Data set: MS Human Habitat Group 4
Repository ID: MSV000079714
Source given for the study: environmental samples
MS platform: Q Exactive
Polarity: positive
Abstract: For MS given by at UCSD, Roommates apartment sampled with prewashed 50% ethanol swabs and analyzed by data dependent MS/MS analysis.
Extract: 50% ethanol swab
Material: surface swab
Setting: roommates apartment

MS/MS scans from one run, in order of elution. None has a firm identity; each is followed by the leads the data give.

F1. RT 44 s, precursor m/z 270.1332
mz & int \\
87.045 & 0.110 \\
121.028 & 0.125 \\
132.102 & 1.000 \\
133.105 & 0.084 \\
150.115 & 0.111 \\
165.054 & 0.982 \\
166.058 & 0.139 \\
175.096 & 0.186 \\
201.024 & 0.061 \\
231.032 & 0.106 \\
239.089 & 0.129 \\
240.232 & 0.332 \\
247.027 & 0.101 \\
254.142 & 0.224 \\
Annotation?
Tentative composition C13H20NO5+. Another ion of the same compound would help confirm this. Confidence 0.56.
Assigned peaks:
- 87.045 C4H7O2+ loss of C9H13NO3
- 121.028 C7H5O2+ loss of C6H15NO3
- 132.102 C6H14NO2+ loss of C7H6O3
- 165.054 C9H9O3+ loss of C4H11NO2
- 175.096 C8H15O4+ loss of C5H5NO

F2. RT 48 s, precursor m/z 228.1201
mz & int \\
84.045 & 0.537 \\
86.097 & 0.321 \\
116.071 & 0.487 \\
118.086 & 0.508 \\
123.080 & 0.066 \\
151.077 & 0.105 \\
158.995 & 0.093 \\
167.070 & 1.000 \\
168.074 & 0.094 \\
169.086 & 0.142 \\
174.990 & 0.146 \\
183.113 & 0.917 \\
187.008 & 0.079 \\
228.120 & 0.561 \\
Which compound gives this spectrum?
Composition C9H19NNaO4+; not identified further. Another ion of the same compound would help confirm this.

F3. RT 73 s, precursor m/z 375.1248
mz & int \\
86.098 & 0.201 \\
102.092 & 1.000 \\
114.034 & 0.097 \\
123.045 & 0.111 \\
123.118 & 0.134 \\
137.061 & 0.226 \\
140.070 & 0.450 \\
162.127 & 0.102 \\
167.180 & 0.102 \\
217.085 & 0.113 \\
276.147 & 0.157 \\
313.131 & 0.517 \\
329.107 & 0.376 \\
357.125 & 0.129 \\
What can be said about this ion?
Small ions: 162.127 C11H16N+, 140.070 C7H10NO2+, 102.092 C5H12NO+.

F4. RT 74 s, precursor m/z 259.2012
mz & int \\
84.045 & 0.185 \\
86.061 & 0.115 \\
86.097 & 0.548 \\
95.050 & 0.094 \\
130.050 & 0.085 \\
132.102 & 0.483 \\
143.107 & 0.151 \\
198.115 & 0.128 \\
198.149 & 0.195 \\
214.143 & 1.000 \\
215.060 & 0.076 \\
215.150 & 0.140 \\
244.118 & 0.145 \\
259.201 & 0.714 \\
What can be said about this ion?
Likely formula C13H26N2O3 ([M+H]+, ion C13H27N2O3+). Confidence 0.81.
Assigned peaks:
- 84.045 C4H6NO+ loss of C9H21NO2
- 86.097 C5H12N+ loss of C8H15NO3
- 95.050 C6H7O+ loss of C7H20N2O2
- 130.050 C5H8NO3+ loss of C8H19N
- 132.102 C6H14NO2+ loss of C7H13NO
- 143.107 C8H15O2+ loss of C5H12N2O
- 198.149 C11H20NO2+ loss of C2H7NO
- 214.143 C11H20NO3+ loss of C2H7N
- 259.201 C13H27N2O3+ (precursor)

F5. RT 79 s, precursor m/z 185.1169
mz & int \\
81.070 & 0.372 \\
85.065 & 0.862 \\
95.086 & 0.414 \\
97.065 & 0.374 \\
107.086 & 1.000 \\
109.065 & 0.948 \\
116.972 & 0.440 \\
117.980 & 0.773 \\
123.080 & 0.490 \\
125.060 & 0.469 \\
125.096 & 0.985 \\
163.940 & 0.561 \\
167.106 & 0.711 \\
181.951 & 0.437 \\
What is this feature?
Likely formula C10H16O3 ([M+H]+, ion C10H17O3+). Confidence 0.87.
Assigned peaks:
- 81.070 C6H9+ loss of C4H8O3
- 85.065 C5H9O+ loss of C5H8O2
- 95.086 C7H11+ loss of C3H6O3
- 97.065 C6H9O+ loss of C4H8O2
- 107.086 C8H11+ loss of C2H6O3
- 109.065 C7H9O+ loss of C3H8O2
- 123.080 C8H11O+ loss of C2H6O2
- 125.060 C7H9O2+ loss of C3H8O
- 167.106 C10H15O2+ loss of H2O

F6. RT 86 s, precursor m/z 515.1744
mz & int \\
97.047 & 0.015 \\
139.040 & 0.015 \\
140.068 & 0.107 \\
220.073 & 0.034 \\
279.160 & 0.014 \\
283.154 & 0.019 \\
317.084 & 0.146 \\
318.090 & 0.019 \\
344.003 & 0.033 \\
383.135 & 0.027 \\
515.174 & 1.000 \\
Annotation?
Small ions: 139.040 C7H7O3+. Tentative formulas, best first: C22H28N4NaO9+ (score 0.08, explains 94%).

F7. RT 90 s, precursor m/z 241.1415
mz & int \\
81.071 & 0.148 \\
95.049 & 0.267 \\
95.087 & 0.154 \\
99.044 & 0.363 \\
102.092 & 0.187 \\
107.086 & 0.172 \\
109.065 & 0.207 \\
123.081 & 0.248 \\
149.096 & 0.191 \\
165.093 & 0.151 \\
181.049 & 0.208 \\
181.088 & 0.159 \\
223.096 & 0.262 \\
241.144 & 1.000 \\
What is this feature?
Small ions: 149.096 C10H13O+, 102.092 C5H12NO+.

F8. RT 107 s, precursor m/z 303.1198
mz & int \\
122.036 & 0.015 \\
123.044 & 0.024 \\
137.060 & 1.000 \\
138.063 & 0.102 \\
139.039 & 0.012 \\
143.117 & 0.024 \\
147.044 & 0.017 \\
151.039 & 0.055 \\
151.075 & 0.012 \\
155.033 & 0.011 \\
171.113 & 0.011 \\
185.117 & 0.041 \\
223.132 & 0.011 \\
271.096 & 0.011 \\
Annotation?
Tentative formulas, best first: C15H20NaO5+ (score 0.17, explains 78%).
